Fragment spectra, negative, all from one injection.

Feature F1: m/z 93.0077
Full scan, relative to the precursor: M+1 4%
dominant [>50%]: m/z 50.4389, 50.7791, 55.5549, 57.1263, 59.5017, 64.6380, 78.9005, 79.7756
Reads as inorganic or metal-containing ion. A better scan would help confirm this. Estimated probability 0.78. RT = 784 s Energy setting: 35.

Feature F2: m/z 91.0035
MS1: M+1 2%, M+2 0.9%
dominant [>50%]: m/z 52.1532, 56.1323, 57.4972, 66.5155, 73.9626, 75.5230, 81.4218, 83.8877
Reads as inorganic or metal-containing ion. A better scan would help confirm this. Estimated probability 0.78. RT = 785 s Energy setting: 35.

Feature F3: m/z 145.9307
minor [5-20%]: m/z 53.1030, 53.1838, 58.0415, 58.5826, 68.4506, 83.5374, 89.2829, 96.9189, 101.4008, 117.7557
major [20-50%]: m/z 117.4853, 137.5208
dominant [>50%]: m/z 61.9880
Reads as inorganic or metal-containing ion. A better scan would help confirm this. Estimated probability 0.78. RT = 786 s Energy setting: 35.

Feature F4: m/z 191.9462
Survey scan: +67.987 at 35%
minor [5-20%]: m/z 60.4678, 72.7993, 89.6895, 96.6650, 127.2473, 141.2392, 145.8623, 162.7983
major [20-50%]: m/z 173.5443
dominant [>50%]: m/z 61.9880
Reads as inorganic or metal-containing ion. A better scan would help confirm this. Estimated probability 0.78. RT = 786 s Energy setting: 35.

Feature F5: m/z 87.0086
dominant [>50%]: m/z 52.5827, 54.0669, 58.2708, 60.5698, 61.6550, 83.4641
Ion formula C3H3O3-; adduct and structure open. May be an in-source fragment. Much of the strong signal is not assigned to this ion. RT = 786 s Energy setting: 35.

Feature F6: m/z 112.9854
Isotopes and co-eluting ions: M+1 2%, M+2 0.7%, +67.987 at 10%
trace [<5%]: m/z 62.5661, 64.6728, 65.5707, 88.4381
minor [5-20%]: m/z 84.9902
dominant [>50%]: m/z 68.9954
Likely Trifluoroacetic acid, O=C(O)C(F)(F)F (C2HF3O2, [M-H]-). Likely class: Carboxylic acids and derivatives. Estimated probability 0.81. RT = 787 s Energy setting: 35.
Annotated peaks: 68.9954 CF3- (loss of CO2); 84.9902 CF3O- (loss of CO)
Chance of each structure for C2HF3O2 [M-H]-: Trifluoroacetic acid, O=C(O)C(F)(F)F, p=81%; not listed, p=19%

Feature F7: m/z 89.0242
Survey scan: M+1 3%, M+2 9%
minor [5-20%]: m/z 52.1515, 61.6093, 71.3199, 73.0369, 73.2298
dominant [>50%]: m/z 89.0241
Ion formula C3H5O3-; adduct and structure open. A better scan would help confirm this. RT = 788 s Energy setting: 35.

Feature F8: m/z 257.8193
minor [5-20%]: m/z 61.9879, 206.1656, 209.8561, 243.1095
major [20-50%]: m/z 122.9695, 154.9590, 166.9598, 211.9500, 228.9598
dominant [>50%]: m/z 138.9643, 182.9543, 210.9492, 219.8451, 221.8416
Reads as inorganic or metal-containing ion. Estimated probability 0.80. RT = 788 s Energy setting: 35.

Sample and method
Source: Vibrio cholerae
Mass spectrometer: Thermo Fusion Orbitrap
Method: rp neg
Strain: N16961 background
Material: bacterial cells
Run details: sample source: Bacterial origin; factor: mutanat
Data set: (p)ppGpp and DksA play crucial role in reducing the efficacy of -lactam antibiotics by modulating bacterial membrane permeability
